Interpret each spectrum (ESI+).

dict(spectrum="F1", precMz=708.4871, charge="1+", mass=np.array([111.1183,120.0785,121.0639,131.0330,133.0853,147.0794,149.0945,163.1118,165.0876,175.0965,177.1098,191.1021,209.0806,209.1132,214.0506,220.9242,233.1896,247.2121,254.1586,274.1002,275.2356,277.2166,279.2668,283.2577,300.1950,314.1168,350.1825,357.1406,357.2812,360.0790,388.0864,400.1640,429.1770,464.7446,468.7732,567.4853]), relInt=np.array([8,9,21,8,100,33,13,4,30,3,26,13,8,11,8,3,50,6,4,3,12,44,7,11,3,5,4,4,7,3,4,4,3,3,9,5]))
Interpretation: Likely formula C36H66O12 ([M+NH4]+, ion C36H70NO12+). RT = 16.7 min.
Assigned peaks: 121.0639 = C8H9O+ | 131.0330 = C5H7O4+ | 133.0853 = C6H13O3+ | 147.0794 = C10H11O+ | 149.0945 = C10H13O+ | 209.0806 = C11H13O4+ | 233.1896 = C16H25O+ | 275.2356 = C19H31O+ | 277.2166 = C18H29O2+ | 279.2668 = C19H35O+
Candidates for C36H66O12 [M+NH4]+, with the chance of each: 44% Octoxynol-11, CC(C)(C)CC(C)(C)c1ccc(OCCOCCOCCOCCOCCOCCOCCOCCOCCOCCOCCO)cc1 | 20% CCCCCCCCc1ccc(OCCOCCOCCOCCOCCOCCOCCOCCOCCOCCOCCO)cc1 | 36% other

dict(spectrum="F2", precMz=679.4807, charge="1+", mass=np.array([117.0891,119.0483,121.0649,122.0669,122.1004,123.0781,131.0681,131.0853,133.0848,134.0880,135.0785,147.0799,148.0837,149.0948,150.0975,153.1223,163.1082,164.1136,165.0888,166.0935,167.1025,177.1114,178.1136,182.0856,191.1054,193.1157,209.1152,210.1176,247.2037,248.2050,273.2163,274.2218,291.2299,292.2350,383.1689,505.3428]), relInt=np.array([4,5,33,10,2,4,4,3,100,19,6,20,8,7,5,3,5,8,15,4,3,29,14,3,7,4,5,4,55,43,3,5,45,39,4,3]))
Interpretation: [M+NH4]+ of C35H64O11; a weak lead is CCCCCCCCCc1ccc(OCCOCCOCCOCCOCCOCCOCCOCCOCCOCCO)cc1 or something close to it. The selected precursor is its M+1 isotope peak. RT = 18.2 min

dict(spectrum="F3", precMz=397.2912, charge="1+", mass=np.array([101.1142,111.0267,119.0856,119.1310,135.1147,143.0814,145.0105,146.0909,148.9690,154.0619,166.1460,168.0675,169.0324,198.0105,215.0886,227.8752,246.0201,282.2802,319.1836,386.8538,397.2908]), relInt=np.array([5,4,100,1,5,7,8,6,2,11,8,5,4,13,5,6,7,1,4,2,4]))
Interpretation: Low-mass fragments fit 146.0909 C5H12N3O2+, 119.0856 C9H11+. RT = 17.0 min

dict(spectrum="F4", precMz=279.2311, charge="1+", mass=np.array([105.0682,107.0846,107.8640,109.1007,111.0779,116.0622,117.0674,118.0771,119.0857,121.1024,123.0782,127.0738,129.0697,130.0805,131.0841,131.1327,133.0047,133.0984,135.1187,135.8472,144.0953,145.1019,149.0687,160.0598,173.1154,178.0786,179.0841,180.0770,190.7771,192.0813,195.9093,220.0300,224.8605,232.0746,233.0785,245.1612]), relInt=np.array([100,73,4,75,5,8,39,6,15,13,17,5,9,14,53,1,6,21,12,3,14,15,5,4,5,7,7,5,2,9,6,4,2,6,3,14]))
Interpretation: The ion is C18H31O2+. A better scan would help confirm this. RT = 16.7 min.
Assigned peaks: 105.0682 = C8H9+ | 107.0846 = C8H11+ | 109.1007 = C8H13+ | 119.0857 = C9H11+ | 127.0738 = C7H11O2+ | 129.0697 = C10H9+ | 131.0841 = C10H11+

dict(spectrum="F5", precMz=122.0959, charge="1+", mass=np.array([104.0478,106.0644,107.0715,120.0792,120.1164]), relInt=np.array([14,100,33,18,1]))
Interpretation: [M+H]+ of C8H11N; a weak lead is N,N-Dimethylaniline, CN(C)c1ccccc1 or something close to it. RT = 16.9 min.
Assigned peaks: 106.0644 = C7H8N+ (loss of CH4) | 107.0715 = C7H9N+•
Candidates for C8H11N [M+H]+, with the chance of each: 29% N,N-Dimethylaniline, CN(C)c1ccccc1 | 5% 2,4,6-Trimethylpyridine, Cc1cc(C)nc(C)c1 | 66% other

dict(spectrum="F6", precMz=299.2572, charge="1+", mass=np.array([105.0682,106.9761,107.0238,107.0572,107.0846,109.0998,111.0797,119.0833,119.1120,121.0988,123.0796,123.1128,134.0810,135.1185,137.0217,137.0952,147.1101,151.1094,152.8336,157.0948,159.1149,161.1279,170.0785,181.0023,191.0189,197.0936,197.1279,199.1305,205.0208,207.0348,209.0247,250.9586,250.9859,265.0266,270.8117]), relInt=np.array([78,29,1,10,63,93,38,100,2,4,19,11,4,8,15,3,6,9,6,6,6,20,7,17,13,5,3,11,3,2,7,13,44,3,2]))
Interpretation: Likely formula C18H34O3 ([M+H]+, ion C18H35O3+). RT = 19.5 min.
Assigned peaks: 105.0682 = C8H9+ | 107.0846 = C8H11+ | 109.0998 = C8H13+ | 111.0797 = C7H11O+ | 123.0796 = C8H11O+ | 159.1149 = C12H15+ | 199.1305 = C11H19O3+

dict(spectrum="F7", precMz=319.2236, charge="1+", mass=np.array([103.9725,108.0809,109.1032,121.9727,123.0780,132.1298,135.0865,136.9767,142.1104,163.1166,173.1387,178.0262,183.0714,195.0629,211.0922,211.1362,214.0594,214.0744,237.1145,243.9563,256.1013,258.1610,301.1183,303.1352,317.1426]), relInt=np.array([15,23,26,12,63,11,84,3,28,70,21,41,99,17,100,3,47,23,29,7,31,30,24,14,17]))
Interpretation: Ion formula probably C18H32NaO3+. Another ion of the same compound would help confirm this. Some main peaks are unassigned, so the spectrum may be mixed. RT = 16.8 min

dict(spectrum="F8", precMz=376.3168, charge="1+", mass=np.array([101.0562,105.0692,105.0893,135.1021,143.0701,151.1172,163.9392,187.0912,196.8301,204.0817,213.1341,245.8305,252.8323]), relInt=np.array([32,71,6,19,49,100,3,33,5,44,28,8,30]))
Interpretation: Low-mass fragments fit 143.0701 C7H11O3+, 105.0893 C5H13O2+, 105.0692 C8H9+. RT = 19.3 min

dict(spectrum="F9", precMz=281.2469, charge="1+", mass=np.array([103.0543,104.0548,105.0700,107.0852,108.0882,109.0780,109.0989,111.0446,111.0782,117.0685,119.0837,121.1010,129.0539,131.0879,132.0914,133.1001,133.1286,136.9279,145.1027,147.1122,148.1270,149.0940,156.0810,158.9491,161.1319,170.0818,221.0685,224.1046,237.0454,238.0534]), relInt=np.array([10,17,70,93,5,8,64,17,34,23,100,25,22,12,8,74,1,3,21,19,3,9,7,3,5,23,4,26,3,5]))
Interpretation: Likely formula C18H32O2 ([M+H]+, ion C18H33O2+). RT = 17.3 min.
Assigned peaks: 103.0543 = C8H7+ | 105.0700 = C8H9+ | 107.0852 = C8H11+ | 111.0446 = C6H7O2+ | 117.0685 = C9H9+ | 119.0837 = C9H11+ | 121.1010 = C9H13+ | 133.1001 = C10H13+

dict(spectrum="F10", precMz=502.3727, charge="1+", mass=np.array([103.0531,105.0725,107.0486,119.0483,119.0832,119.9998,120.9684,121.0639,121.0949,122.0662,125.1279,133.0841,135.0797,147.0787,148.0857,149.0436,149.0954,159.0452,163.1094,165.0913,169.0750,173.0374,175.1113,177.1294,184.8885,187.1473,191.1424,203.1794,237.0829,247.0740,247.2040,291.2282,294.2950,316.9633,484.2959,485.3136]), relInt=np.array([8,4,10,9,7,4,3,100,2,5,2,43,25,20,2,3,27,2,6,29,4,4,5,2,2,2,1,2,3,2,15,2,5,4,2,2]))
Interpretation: [M+NH4]+ of C27H48O7; best candidate, uncertain: CCCCCCCCCc1ccc(OCCOCCOCCOCCOCCOCCO)cc1. RT = 18.9 min.
Assigned peaks: 103.0531 = C8H7+ | 107.0486 = C7H7O+ | 119.0483 = C8H7O+ | 121.0639 = C8H9O+ | 135.0797 = C9H11O+ | 147.0787 = C10H11O+ | 149.0954 = C10H13O+ | 165.0913 = C10H13O2+ | 175.1113 = C12H15O+ | 247.2040 = C17H27O+
Candidates for C27H48O7 [M+NH4]+, with the chance of each: 62% CCCCCCCCCc1ccc(OCCOCCOCCOCCOCCOCCO)cc1 | 38% other

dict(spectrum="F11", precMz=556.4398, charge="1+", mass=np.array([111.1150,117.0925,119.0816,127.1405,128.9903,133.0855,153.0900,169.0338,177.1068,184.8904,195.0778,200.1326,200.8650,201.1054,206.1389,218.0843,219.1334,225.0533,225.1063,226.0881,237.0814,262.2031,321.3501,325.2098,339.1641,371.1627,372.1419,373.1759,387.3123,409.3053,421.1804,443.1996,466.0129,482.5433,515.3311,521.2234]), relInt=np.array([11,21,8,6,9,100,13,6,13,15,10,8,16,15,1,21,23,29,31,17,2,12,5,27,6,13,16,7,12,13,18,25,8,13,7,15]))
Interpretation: Ion formula probably C28H62NO9+. Some main peaks are unassigned, so the spectrum may be mixed. RT = 19.2 min

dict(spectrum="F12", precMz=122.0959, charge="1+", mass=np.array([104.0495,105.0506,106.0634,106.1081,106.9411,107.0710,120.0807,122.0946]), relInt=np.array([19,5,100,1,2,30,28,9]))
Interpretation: The ion is C8H12N+. Some main peaks are unassigned, so the spectrum may be mixed. RT = 19.1 min

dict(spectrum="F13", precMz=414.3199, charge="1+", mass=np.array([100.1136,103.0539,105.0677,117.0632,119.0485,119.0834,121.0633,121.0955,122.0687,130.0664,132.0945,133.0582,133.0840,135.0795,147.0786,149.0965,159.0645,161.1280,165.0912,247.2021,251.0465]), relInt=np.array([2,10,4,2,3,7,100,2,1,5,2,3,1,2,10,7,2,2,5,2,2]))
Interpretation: Low-mass fragments fit 165.0912 C10H13O2+, 103.0539 C8H7+. RT = 18.8 min

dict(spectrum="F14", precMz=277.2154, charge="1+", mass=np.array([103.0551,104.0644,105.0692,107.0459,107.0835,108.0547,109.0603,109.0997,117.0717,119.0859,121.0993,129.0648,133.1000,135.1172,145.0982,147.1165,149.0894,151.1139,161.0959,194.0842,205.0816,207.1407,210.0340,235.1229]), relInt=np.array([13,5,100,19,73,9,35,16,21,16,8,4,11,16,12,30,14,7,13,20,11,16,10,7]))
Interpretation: The ion is C18H29O2+. Another ion of the same compound would help confirm this. Some main peaks are unassigned, so the spectrum may be mixed. RT = 17.2 min

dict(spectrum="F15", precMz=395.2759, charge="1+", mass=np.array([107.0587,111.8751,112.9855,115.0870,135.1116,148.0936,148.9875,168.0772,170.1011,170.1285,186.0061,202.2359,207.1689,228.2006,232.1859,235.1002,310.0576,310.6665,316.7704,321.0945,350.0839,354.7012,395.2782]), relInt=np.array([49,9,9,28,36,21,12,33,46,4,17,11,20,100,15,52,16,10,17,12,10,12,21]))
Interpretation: Low-mass fragments fit 135.1116 C5H15N2O2+, 115.0870 C5H11N2O+. RT = 18.3 min

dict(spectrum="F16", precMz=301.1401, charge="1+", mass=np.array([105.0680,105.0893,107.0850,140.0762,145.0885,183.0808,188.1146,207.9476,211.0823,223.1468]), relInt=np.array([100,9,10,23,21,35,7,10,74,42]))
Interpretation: Low-mass fragments fit 107.0850 C8H11+, 105.0893 C5H13O2+. RT = 18.0 min

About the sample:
Species named by the depositors: Environmental
Instrument: Agilent 6545 LC/Q-TOF
Treatment: CortisoneAcetate
Medium: GAM medium
Dataset: Drug metabolism by the human gut microbiome
MassIVE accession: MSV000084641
